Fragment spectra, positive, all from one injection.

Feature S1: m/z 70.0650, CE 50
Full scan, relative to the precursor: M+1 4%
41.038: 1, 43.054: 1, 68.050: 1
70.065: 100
The ion is C4H8N+. Confidence 0.99. It comes off at 467 s.
Peak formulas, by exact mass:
70.065: precursor
43.054: C3H7+ (loss of HCN)
41.038: C3H5+ (loss of CH3N)

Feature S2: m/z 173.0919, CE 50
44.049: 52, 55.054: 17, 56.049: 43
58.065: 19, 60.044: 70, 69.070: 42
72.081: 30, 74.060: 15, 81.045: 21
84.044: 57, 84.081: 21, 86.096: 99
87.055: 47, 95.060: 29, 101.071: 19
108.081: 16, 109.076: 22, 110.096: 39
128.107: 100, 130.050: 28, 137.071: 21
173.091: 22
The ion is C7H13N2O3+. Confidence 0.98. The spectrum may be mixed. It comes off at 468 s.
Peak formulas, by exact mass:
173.091: precursor
137.071: C7H9N2O+ (loss of 2 H2O)
130.050: C5H8NO3+ (loss of C2H5N)
109.076: C6H9N2+ (loss of CH2O2 + H2O)
101.071: C4H9N2O+ (loss of C3H4O2)
95.060: C5H7N2+ (loss of C2H6O3)
87.055: C3H7N2O+ (loss of C4H6O2)
86.096: C5H12N+ (loss of C2HNO3)
84.081: C5H10N+ (loss of C2H3NO3)
84.044: C4H6NO+ (loss of C3H7NO2)
81.045: C4H5N2+ (loss of C3H8O3)
74.060: C3H8NO+ (loss of C4H5NO2)
72.081: C4H10N+
69.070: C5H9+
60.044: C2H6NO+
58.065: C3H8N+
56.049: C3H6N+
55.054: C4H7+
44.049: C2H6N+

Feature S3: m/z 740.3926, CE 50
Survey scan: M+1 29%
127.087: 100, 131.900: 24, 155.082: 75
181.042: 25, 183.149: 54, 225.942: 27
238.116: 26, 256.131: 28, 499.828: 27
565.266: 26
By mass alone: 155.082 C7H11N2O2+, 127.087 C6H11N2O+. It comes off at 468 s.

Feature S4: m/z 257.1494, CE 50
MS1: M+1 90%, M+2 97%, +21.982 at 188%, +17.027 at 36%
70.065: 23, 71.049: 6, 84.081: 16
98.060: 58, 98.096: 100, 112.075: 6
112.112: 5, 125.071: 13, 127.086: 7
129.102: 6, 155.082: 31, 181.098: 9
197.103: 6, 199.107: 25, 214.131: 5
By mass alone: 155.082 C7H11N2O2+, 129.102 C6H13N2O+, 127.086 C6H11N2O+, 125.071 C6H9N2O+, 112.112 C7H14N+, 112.075 C6H10NO+, 98.096 C6H12N+, 98.060 C5H8NO+, 84.081 C5H10N+, 71.049 C4H7O+, 70.065 C4H8N+. It comes off at 468 s.

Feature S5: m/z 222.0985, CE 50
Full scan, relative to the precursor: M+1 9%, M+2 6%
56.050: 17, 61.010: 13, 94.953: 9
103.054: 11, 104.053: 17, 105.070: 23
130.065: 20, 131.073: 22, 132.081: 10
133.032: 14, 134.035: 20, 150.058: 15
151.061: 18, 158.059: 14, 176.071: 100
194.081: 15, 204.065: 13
The ion is C8H17N2O3S+. What was isolated is the M+1 isotope of that ion. It comes off at 469 s.

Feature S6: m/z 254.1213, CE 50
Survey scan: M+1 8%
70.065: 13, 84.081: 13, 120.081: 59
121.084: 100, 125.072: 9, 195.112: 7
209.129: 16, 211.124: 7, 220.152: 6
The ion is C12H17N2O4+. Likely class: Carboxylic acids and derivatives. What was isolated is the M+1 isotope of that ion. Confidence 0.98. It comes off at 469 s.

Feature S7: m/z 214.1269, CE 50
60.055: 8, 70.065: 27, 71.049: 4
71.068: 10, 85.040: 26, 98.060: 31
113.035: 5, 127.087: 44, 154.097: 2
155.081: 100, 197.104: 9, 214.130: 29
Ion C8H16N5O2+, likely [M+H]+ of C8H15N5O2; structure open. Likely class: Carboxylic acids and derivatives. Confidence 0.84. It comes off at 470 s.
Peak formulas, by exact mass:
214.130: precursor
197.104: C8H13N4O2+ (loss of NH3)
155.081: C7H11N2O2+ (loss of CH5N3)
127.087: C6H11N2O+ (loss of C2H5N3O)
113.035: C4H5N2O2+
98.060: C5H8NO+
85.040: C3H5N2O+
70.065: C4H8N+

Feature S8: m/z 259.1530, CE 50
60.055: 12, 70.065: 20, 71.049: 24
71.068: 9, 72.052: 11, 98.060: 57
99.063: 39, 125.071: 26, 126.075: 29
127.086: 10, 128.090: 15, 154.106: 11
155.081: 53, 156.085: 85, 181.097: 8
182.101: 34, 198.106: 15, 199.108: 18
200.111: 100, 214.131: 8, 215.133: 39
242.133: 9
By mass alone: 125.071 C6H9N2O+, 98.060 C5H8NO+, 71.049 C4H7O+, 70.065 C4H8N+. The spectrum may be mixed. It comes off at 470 s.

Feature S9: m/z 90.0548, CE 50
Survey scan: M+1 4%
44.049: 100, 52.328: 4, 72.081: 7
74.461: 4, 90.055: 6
[M+H]+ of C3H7NO2; best candidate, uncertain: Alanine, CC(N)C(=O)O. Likely class: Carboxylic acids and derivatives. Confidence 0.51. It comes off at 470 s.
Peak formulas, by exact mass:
90.055: precursor
44.049: C2H6N+ (loss of CH2O2)
Chance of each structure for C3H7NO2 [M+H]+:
Alanine, CC(N)C(=O)O: 0.51
Sarcosine, CNCC(=O)O: 0.13
not listed: 0.36

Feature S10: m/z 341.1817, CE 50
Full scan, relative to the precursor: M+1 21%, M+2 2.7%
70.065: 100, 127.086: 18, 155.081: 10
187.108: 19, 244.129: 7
[M+H]+ of C15H24N4O5; probably CC(NC(=O)C1CCCN1C(=O)CNC(=O)C1CCCN1)C(=O)O or a near isomer. Likely class: Polypeptides. Confidence 0.76. It comes off at 471 s.
Peak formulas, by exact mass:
244.129: C10H18N3O4+ (loss of C5H7NO)
187.108: C8H15N2O3+
155.081: C7H11N2O2+
127.086: C6H11N2O+
70.065: C4H8N+
Chance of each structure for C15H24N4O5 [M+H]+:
CC(NC(=O)C1CCCN1C(=O)CNC(=O)C1CCCN1)C(=O)O: 0.76
not listed: 0.24

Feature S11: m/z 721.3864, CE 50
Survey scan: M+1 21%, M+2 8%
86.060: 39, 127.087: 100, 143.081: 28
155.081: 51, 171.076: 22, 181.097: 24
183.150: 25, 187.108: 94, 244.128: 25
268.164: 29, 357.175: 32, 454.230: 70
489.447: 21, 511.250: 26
Ion C33H53N8O10+, likely [M+H]+ of C33H52N8O10; structure open. Confidence 0.76. It comes off at 471 s.
Peak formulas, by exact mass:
511.250: C22H35N6O8+
454.230: C20H32N5O7+
357.175: C14H29O10+
268.164: C11H20N6O2+•
244.128: C10H18N3O4+
187.108: C8H15N2O3+
183.150: C10H19N2O+
181.097: C9H13N2O2+
171.076: C7H11N2O3+
155.081: C7H11N2O2+
143.081: C6H11N2O2+
127.087: C6H11N2O+
86.060: C4H8NO+
Chance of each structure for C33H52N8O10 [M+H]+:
CC(C)CC(NC(=O)C1CCCN1)C(=O)NCC(=O)N1CCCC1C(=O)N1CC(O)CC1C(=O)NCC(=O)N1CCCC1C(=O)NC(C)C(=O)O (in silico): 0.12
CCC(C)C(NC(=O)C1CCCN1)C(=O)NCC(=O)N1CCCC1C(=O)N1CC(O)CC1C(=O)NCC(=O)N1CCCC1C(=O)NC(C)C(=O)O (in silico): 0.03
not listed: 0.85

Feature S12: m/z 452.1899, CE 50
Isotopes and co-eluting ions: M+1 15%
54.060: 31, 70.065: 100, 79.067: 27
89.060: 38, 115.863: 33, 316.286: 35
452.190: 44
Ion C18H31KN5O6+, likely [M+K]+ of C18H31N5O6; structure open. This ion alone may not settle the call. Confidence 0.87. It comes off at 471 s.
Peak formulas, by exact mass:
452.190: precursor
89.060: C4H9O2+
70.065: C4H8N+

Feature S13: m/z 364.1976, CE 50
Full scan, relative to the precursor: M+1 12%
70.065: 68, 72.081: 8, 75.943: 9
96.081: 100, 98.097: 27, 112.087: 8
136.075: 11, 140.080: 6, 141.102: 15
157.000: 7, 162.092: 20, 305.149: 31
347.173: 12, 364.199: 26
Ion C17H26N5O4+, likely [M+H]+ of C17H25N5O4; structure open. Likely class: Carboxylic acids and derivatives. Confidence 0.85. It comes off at 471 s.
Peak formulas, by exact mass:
364.199: precursor
305.149: C16H21N2O4+ (loss of CH5N3)
162.092: C10H12NO+
141.102: C7H13N2O+
136.075: C8H10NO+
112.087: C5H10N3+
98.097: C6H12N+
96.081: C6H10N+
72.081: C4H10N+
70.065: C4H8N+

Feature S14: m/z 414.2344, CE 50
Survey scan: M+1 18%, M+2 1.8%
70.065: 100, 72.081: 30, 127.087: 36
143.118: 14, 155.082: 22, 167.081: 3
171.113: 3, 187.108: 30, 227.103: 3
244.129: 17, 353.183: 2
[M+H]+ of C18H31N5O6; a weak lead is CC(N)C(=O)NC(C(=O)NCC(=O)N1CCCC1C(=O)NC(C)C(=O)O)C(C)C or something close to it. Confidence 0.51. It comes off at 472 s.
Peak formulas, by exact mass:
244.129: C10H18N3O4+
187.108: C8H15N2O3+
155.082: C7H11N2O2+
143.118: C7H15N2O+
127.087: C6H11N2O+
72.081: C4H10N+
70.065: C4H8N+
Chance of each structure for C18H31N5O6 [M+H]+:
CC(N)C(=O)NC(C(=O)NCC(=O)N1CCCC1C(=O)NC(C)C(=O)O)C(C)C: 0.39
CC(NC(=O)C1CCCN1C(=O)CNC(=O)C(C)NC(=O)C(N)C(C)C)C(=O)O (in silico): 0.03
not listed: 0.58

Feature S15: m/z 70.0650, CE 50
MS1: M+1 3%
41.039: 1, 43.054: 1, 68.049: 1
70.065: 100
The ion is C4H8N+. Possibly formed in the source. Confidence 0.99. It comes off at 472 s.
Peak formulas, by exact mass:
70.065: precursor
43.054: C3H7+ (loss of HCN)
41.039: C3H5+ (loss of CH3N)

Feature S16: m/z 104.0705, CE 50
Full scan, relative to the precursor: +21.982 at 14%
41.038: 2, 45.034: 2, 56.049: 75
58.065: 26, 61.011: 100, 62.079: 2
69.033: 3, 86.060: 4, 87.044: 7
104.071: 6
Ion C4H10NO2+, likely [M+H]+ of C4H9NO2; structure open. Confidence 0.86. It comes off at 472 s.
Peak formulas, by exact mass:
104.071: precursor
87.044: C4H7O2+ (loss of NH3)
58.065: C3H8N+ (loss of CH2O2)
56.049: C3H6N+ (loss of CH4O2)
Chance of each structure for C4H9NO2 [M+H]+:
(3-aminooxetan-3-yl)methanol, NC1(CO)COC1: 0.11
not listed: 0.89

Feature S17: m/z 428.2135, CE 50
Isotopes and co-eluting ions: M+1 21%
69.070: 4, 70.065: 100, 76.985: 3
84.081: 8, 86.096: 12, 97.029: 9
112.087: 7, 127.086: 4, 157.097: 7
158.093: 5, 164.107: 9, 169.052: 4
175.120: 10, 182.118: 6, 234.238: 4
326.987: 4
By mass alone: 164.107 C10H14NO+, 157.097 C7H13N2O2+, 112.087 C5H10N3+, 97.029 C5H5O2+, 86.096 C5H12N+, 84.081 C5H10N+, 70.065 C4H8N+. Formula candidates: C18H30N5O7+, score 0.44. It comes off at 472 s.

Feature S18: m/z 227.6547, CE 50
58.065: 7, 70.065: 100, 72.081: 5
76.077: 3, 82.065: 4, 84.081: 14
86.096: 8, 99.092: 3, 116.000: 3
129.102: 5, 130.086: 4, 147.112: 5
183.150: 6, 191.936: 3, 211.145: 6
Not annotated. It comes off at 472 s.

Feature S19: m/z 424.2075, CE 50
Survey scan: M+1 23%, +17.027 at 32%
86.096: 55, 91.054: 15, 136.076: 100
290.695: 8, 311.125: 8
Ion C20H30N3O7+, likely [M+H]+ of C20H29N3O7; structure open. Confidence 0.72. It comes off at 472 s.
Peak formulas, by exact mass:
136.076: C8H10NO+
91.054: C7H7+
86.096: C5H12N+
Chance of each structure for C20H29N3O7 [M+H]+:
Tyr-Leu-Glu, CC(C)CC(NC(=O)C(N)Cc1ccc(O)cc1)C(=O)NC(CCC(=O)O)C(=O)O: 0.08
Leu-Tyr-Glu, CC(C)CC(N)C(=O)NC(Cc1ccc(O)cc1)C(=O)NC(CCC(=O)O)C(=O)O: 0.05
Tyr-Glu-Ile, CCC(C)C(NC(=O)C(CCC(=O)O)NC(=O)C(N)Cc1ccc(O)cc1)C(=O)O: 0.04
Tyr-Ile-Glu, CCC(C)C(NC(=O)C(N)Cc1ccc(O)cc1)C(=O)NC(CCC(=O)O)C(=O)O: 0.04
Tyr-Glu-Leu, CC(C)CC(NC(=O)C(CCC(=O)O)NC(=O)C(N)Cc1ccc(O)cc1)C(=O)O: 0.04
not listed: 0.75

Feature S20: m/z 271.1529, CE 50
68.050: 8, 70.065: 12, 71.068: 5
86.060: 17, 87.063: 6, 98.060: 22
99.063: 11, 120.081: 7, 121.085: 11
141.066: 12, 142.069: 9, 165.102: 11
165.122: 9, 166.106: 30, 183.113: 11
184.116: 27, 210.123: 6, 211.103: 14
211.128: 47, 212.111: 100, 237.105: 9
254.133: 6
By mass alone: 165.102 C9H13N2O+, 120.081 C8H10N+, 98.060 C5H8NO+, 86.060 C4H8NO+, 70.065 C4H8N+, 68.050 C4H6N+. The spectrum may be mixed. It comes off at 473 s.

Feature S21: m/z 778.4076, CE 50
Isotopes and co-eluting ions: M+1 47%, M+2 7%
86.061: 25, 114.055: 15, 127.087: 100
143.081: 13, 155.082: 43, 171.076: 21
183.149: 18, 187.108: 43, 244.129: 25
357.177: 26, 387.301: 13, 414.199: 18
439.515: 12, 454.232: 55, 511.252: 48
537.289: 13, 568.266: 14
By mass alone: 171.076 C7H11N2O3+, 155.082 C7H11N2O2+, 127.087 C6H11N2O+, 114.055 C5H8NO2+. It comes off at 473 s.

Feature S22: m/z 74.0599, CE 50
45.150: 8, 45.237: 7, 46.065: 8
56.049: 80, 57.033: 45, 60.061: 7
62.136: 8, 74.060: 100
Ion C3H8NO+, likely [M+H]+ of C3H7NO; structure open. Confidence 0.89. It comes off at 473 s.
Peak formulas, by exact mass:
74.060: precursor
57.033: C3H5O+ (loss of NH3)
56.049: C3H6N+ (loss of H2O)
46.065: C2H8N+ (loss of CO)
Chance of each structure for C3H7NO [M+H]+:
Aminoacetone, CC(=O)CN: 0.39
Propanamide, CCC(N)=O: 0.09
2-aminoprop-2-en-1-ol, C=C(N)CO: 0.03
not listed: 0.49

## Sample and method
Instrument: Thermo Orbitrap Exploris 240
Run type: pooled QC
This injection: material: Bacterial cells
Study: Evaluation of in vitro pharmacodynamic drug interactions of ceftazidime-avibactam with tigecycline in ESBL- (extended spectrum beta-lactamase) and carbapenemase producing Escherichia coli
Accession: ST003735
